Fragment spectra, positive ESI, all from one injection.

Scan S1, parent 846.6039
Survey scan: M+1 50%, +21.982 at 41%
184.073 (100, C5H15NO4P+)
Ion formula probably C49H85NO8P+. Estimated probability 0.72. Observed at 8.1 min. Collision energy 22.5.

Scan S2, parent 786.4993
120.966 (5), 164.008 (13, C2H8NNaO4P+), 184.073 (100), 185.077 (37), 186.078 (32), 187.081 (6), 313.273 (10, C19H37O3+), 341.305 (23, C21H41O3+), 601.519 (72), 623.500 (4), 645.485 (28, C41H66NaO4+), 743.462 (11, C41H69NaO8P+ (C2H5N lost))
Ion formula probably C43H74NNaO8P+. Estimated probability 0.66. The spectrum may be mixed. Observed at 7.8 min. Collision energy 22.5.

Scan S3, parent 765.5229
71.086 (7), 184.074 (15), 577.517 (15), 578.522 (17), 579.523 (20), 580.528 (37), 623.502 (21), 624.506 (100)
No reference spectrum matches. No formula scored well. Mass differences fit C2H8NO4P to 624.506. Low-mass fragments fit 71.086 C5H11+. Observed at 8.0 min. Collision energy 22.5.

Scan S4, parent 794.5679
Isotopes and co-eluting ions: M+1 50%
184.073 (100, C5H15NO4P+), 340.293 (4), 794.571 (5, precursor)
Ion formula probably C45H81NO8P+. Estimated probability 0.82. Observed at 7.5 min. Collision energy 22.5.

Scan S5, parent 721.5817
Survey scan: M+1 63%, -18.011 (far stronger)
184.073 (100, C5H15NO4P+)
C39H82N2O7P+; most likely C39H81N2O7P as [M+H]+. No structure assigned. Estimated probability 0.74. Observed at 7.6 min. Collision energy 22.5.

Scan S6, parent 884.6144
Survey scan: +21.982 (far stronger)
184.073 (100, C5H15NO4P+)
Ion formula probably C52H87NO8P+. Estimated probability 0.82. Observed at 7.9 min. Collision energy 22.5.

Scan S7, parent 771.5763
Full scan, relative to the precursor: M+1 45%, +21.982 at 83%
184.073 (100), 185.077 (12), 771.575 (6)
The ion is C43H81NO8P+. Class: Glycerophospholipids. The selected precursor is its M+1 isotope peak. Estimated probability 0.91. Observed at 8.2 min. Collision energy 22.5.

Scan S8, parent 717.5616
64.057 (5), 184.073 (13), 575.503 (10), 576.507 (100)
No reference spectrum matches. Ranked ion formulas (unconfirmed): C39H77N2O9+ (score 0.23, explains 88%). The spectrum may be mixed. Observed at 8.2 min. Collision energy 22.5.

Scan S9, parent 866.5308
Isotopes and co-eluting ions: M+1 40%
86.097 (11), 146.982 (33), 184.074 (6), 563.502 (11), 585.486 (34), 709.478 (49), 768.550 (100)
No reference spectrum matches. No formula scored well. Mass differences fit H3PO4 to 768.550. Low-mass fragments fit 86.097 C5H12N+. Observed at 8.3 min. Collision energy 22.5.

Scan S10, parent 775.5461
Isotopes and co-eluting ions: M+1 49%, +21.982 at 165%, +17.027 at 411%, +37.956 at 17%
184.073 (10), 339.289 (100, C21H39O3+)
C42H80O10P+; most likely C42H79O10P as [M+H]+. No structure assigned. Class: Glycerophospholipids. Estimated probability 0.81. Observed at 7.4 min. Collision energy 22.5.

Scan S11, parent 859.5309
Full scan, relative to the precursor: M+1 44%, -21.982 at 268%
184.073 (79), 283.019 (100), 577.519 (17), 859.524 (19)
Probably PS 40:6, C46H78NO10P, as [M+Na]+. The selected precursor is its M+1 isotope peak. Estimated probability 0.88. Observed at 7.7 min. Collision energy 22.5.

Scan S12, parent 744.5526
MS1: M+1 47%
184.073 (100, C5H15NO4P+), 744.553 (5, precursor)
C41H79NO8P+; most likely C41H78NO8P as [M+H]+. No structure assigned. Class: Glycerophospholipids. Estimated probability 0.89. Observed at 7.6 min. Collision energy 22.5.

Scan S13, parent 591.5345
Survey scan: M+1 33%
71.086 (7, C5H11+), 83.086 (8, C6H11+), 95.086 (10, C7H11+), 102.086 (7), 109.101 (9, C8H13+), 163.097 (6, C7H15O4+), 299.203 (7), 494.217 (7), 584.629 (8), 591.537 (100, precursor)
Ion formula probably C38H71O4+. Observed at 8.2 min. Collision energy 22.5.

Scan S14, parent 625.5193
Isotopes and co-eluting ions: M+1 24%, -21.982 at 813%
81.070 (18, C6H9+), 93.070 (11, C7H9+), 95.086 (23, C7H11+), 121.101 (11, C9H13+), 287.868 (11), 339.256 (12), 339.288 (83, C21H39O3+), 503.658 (12), 566.695 (13), 625.521 (100, precursor)
Ion formula probably C41H69O4+. Observed at 8.1 min. Collision energy 22.5.

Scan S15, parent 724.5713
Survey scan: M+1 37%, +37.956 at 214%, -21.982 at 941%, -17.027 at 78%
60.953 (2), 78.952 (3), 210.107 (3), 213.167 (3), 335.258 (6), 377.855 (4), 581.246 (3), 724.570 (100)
The ion is C40H79NNaO8+. Another ion of the same compound would help confirm this. Observed at 8.4 min. Collision energy 22.5.

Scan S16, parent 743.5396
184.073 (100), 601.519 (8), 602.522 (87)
The ion is C41H77NO8P+. The selected precursor is its M+1 isotope peak. Estimated probability 0.97. The spectrum may be mixed. Observed at 8.3 min. Collision energy 22.5.

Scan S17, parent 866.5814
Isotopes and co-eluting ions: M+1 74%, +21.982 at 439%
313.274 (20, C19H37O3+), 589.519 (100, C38H69O4+)
C44H85NO13P+; most likely C44H81O13P as [M+NH4]+. No structure assigned. This scan alone may not settle the call. Estimated probability 0.74. Observed at 7.7 min. Collision energy 22.5.

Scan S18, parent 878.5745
252.268 (9, C17H34N+), 264.269 (45, C18H34N+), 282.279 (6, C18H36NO+), 339.289 (14, C21H39O3+), 506.494 (12, C33H64NO2+), 518.494 (40, C34H64NO2+), 520.507 (4, C34H66NO2+), 536.503 (40, C34H66NO3+), 601.519 (100, C39H69O4+), 860.608 (5)
The ion is C45H85NO13P+. This scan alone may not settle the call. Estimated probability 0.96. The spectrum may be mixed. Observed at 7.4 min. Collision energy 22.5.

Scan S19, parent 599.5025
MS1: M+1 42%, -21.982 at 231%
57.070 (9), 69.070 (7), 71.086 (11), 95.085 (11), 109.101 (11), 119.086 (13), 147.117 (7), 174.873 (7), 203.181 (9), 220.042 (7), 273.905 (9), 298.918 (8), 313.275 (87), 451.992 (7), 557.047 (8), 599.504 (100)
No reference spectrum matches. No formula scored well. Low-mass fragments fit 147.117 C11H15+, 119.086 C9H11+, 109.101 C8H13+, 95.085 C7H11+, 71.086 C5H11+, 69.070 C5H9+, 57.070 C4H9+. Observed at 8.1 min. Collision energy 22.5.

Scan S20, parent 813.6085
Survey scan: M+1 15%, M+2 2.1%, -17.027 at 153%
184.073 (100, C5H15NO4P+), 185.077 (31), 186.078 (19), 628.537 (5), 629.549 (9), 813.613 (5, precursor)
Ion formula probably C45H86N2O8P+. Observed at 8.4 min. Collision energy 22.5.

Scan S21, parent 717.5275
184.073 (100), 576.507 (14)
The ion is C39H75NO8P+. Class: Glycerophospholipids. The selected precursor is its M+1 isotope peak. Estimated probability 0.97. The spectrum may be mixed. Observed at 8.1 min. Collision energy 22.5.

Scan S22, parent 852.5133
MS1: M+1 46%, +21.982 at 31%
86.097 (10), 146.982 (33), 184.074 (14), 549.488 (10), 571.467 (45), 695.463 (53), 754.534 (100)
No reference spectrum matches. No formula scored well. Mass differences fit H3PO4 to 754.534. Low-mass fragments fit 86.097 C5H12N+. Observed at 7.8 min. Collision energy 22.5.

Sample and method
Source: Homo sapiens
Mass spectrometer: Thermo Q Exactive Orbitrap
Run details: method: Reversed phase; Acquity CSH C18 (100 x 2.1mm, 1.7um); strain: HepG2; material: HepG2 cells; time: 24 h; treatment: desaturase inhibitor; variable: SDC_i
Title: Monophasic lipidomics extraction in cancer cell line
Repository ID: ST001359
